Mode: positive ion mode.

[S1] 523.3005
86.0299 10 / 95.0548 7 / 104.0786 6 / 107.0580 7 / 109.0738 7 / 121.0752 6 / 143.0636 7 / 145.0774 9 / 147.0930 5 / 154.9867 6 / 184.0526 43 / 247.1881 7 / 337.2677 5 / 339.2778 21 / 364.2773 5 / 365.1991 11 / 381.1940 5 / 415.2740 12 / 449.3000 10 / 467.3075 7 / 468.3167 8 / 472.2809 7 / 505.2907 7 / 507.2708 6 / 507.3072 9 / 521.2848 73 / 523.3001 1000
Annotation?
Neutral losses: C2H2O3 to 449.3000. Fragments with one fitting formula: 121.0752 C7H9N2+. RT = 299 s

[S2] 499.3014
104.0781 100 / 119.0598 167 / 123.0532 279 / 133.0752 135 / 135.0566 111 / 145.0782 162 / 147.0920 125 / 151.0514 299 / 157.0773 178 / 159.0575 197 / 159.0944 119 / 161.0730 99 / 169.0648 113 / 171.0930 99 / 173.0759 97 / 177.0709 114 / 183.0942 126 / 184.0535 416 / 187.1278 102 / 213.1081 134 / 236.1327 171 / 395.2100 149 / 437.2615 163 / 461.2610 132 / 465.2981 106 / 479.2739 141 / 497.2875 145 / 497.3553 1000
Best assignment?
Fragments with one fitting formula: 147.0920 C9H11N2+, 133.0752 C8H9N2+, 119.0598 C7H7N2+. RT = 300 s

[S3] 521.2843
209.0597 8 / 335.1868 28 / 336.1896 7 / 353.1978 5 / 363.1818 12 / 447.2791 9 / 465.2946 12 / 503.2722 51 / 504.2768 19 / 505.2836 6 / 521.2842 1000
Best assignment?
Tentative formulas, best first: C22H41N4O10+ (score 0.09, explains 84%). Neutral losses: H2O to 503.2722. RT = 304 s

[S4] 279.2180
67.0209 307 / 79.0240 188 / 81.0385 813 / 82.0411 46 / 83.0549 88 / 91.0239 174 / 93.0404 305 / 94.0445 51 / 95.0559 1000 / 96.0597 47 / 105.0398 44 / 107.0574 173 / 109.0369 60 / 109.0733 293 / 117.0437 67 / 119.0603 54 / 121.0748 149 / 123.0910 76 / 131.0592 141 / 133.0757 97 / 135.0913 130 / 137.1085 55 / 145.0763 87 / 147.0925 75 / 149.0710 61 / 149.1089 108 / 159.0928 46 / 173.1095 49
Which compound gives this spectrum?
Fragments with one fitting formula: 135.0913 C8H11N2+, 133.0757 C8H9N2+, 123.0910 C7H11N2+, 119.0603 C7H7N2+. RT = 304 s

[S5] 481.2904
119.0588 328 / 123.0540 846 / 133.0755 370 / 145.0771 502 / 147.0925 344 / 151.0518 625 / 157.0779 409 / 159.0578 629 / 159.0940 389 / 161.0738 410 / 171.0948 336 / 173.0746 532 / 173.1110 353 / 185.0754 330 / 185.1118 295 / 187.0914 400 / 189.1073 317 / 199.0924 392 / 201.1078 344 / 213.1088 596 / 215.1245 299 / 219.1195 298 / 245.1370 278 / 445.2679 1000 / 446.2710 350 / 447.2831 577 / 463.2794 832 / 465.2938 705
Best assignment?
Neutral losses: H2O to 463.2794, 2 H2O to 445.2679. Fragments with one fitting formula: 133.0755 C8H9N2+. RT = 304 s

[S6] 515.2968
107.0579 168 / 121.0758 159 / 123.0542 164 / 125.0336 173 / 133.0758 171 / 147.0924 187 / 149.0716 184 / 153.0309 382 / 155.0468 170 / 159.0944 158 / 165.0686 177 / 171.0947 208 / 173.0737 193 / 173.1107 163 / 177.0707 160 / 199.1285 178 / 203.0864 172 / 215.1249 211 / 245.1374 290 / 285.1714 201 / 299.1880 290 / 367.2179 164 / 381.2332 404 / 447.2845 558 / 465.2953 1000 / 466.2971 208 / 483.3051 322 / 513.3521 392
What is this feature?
Fragments with one fitting formula: 133.0758 C8H9N2+, 121.0758 C7H9N2+. RT = 307 s

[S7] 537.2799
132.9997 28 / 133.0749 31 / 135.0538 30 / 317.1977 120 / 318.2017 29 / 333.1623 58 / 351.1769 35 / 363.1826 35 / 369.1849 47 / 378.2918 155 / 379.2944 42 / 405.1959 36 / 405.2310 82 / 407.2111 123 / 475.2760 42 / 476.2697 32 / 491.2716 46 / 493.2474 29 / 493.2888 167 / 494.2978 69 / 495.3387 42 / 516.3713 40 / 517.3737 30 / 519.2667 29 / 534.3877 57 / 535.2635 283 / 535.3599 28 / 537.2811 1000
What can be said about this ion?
Tentative formulas, best first: C31H41N2O4S+ (score 0.40, explains 79%). Neutral losses: H2O to 519.2667, CO2 to 493.2888, CH2O2 to 491.2716. RT = 308 s

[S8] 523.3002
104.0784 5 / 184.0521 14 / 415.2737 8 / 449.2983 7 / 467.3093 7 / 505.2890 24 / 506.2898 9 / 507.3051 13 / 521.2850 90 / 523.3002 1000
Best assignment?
Tentative formulas, best first: C31H43N2O3S+ (score 0.52, explains 85%); C27H43N2O8+ (score 0.17, explains 85%). If right, neutral C31H42N2O3S, [M+H]+. If C31H43N2O3S+: peaks explained: 505.2890 C31H41N2O2S+, 467.3093 C29H43N2OS+, 449.2983 C29H41N2S+, 415.2737 C28H35N2O+. Neutral losses: H2O to 505.2890. RT = 309 s

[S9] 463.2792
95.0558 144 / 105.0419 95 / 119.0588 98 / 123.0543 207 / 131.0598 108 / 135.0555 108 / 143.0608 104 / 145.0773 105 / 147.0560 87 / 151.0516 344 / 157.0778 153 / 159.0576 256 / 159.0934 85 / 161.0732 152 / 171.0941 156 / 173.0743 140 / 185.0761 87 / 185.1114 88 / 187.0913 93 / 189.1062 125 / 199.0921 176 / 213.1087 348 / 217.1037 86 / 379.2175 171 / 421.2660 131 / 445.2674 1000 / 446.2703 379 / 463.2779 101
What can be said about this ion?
Neutral losses: H2O to 445.2674, C2H2O to 421.2660. Fragments with one fitting formula: 143.0608 C9H7N2+, 131.0598 C8H7N2+. RT = 318 s

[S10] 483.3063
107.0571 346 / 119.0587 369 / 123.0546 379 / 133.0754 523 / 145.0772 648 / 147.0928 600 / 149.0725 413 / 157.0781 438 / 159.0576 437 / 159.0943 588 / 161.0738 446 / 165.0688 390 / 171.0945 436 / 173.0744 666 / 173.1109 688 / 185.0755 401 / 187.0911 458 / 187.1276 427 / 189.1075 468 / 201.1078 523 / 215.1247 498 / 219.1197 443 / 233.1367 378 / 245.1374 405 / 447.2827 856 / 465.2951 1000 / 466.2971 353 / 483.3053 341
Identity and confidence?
Neutral losses: H2O to 465.2951, 2 H2O to 447.2827. Fragments with one fitting formula: 133.0754 C8H9N2+. RT = 322 s

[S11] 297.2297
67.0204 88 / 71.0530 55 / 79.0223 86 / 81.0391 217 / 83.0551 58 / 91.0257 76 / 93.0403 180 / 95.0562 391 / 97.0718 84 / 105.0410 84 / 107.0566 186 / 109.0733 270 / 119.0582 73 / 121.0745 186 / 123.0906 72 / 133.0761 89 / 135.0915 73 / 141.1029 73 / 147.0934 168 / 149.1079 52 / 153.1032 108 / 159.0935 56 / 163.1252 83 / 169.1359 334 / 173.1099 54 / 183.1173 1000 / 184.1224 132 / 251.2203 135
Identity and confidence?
Fragments with one fitting formula: 141.1029 C7H13N2O+, 135.0915 C8H11N2+, 133.0761 C8H9N2+. RT = 323 s

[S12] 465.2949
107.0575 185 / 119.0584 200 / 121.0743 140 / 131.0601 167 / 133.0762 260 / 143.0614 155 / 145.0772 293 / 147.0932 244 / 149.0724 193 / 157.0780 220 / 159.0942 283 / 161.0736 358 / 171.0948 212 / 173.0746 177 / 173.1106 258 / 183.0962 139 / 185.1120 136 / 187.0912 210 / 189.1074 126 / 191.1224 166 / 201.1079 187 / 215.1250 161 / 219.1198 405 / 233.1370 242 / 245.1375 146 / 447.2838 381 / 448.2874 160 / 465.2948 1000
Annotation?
Neutral losses: H2O to 447.2838. Fragments with one fitting formula: 133.0762 C8H9N2+, 131.0601 C8H7N2+. RT = 324 s

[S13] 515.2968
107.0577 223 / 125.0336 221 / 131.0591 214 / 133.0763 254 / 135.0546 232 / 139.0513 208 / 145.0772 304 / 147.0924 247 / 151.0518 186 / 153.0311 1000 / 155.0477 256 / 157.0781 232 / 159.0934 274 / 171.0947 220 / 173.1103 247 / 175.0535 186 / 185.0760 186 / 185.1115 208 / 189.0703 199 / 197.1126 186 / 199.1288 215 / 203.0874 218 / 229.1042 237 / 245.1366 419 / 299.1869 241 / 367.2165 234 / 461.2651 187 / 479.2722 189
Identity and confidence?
Neutral losses: 3 H2O to 461.2651. Fragments with one fitting formula: 133.0763 C8H9N2+. RT = 327 s

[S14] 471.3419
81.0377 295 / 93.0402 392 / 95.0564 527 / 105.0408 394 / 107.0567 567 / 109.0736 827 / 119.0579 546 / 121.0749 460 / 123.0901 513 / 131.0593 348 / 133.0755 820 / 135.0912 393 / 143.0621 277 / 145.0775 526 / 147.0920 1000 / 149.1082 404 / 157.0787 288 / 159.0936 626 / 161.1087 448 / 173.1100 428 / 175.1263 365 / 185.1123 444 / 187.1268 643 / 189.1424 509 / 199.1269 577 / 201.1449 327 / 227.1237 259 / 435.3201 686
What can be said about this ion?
Neutral losses: 2 H2O to 435.3201. Fragments with one fitting formula: 147.0920 C9H11N2+, 135.0912 C8H11N2+, 133.0755 C8H9N2+. RT = 332 s

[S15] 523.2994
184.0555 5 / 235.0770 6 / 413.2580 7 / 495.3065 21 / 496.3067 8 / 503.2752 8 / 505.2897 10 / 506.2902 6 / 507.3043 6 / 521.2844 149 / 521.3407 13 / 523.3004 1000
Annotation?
Tentative formulas, best first: C31H43N2O3S+ (score 0.19, explains 73%). RT = 334 s

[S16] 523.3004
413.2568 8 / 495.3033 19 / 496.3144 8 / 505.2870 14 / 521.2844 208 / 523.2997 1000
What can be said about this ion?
Tentative formulas, best first: C31H43N2O3S+ (score 0.52, explains 83%). If right, neutral C31H42N2O3S, [M+H]+. If C31H43N2O3S+: assigned ions: 505.2870 C31H41N2O2S+, 495.3033 C30H43N2O2S+. RT = 335 s

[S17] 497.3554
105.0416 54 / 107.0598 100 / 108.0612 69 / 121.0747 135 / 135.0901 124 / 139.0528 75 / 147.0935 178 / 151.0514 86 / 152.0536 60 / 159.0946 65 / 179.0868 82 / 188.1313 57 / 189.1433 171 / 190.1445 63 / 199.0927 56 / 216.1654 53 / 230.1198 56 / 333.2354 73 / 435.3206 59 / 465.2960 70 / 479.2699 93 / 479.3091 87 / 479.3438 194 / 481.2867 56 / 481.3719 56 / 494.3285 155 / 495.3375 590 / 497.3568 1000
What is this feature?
Neutral losses: H2O to 479.3438. Fragments with one fitting formula: 107.0598 C6H7N2+. RT = 339 s

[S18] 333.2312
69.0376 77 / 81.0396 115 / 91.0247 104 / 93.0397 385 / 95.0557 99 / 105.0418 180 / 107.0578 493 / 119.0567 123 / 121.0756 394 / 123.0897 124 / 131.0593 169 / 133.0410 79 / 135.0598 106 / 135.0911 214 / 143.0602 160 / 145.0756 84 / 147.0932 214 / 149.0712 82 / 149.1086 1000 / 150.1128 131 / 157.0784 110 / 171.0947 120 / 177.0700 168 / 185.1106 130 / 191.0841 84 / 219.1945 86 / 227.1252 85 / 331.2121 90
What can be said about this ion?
Fragments with one fitting formula: 145.0756 C9H9N2+, 143.0602 C9H7N2+, 135.0911 C8H11N2+, 121.0756 C7H9N2+. RT = 344 s

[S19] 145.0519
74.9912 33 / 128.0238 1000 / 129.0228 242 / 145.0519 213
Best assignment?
Tentative formulas, best first: C7H5N4+ (score 0.85, explains 47%). Neutral losses: NH3 to 128.0238. RT = 355 s

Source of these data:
Species: Tricholoma inamoenum
Instrument: impact HD
This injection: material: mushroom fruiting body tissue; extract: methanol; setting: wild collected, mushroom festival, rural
Study: Mount Pisgah Mushrooms 2019 Samples
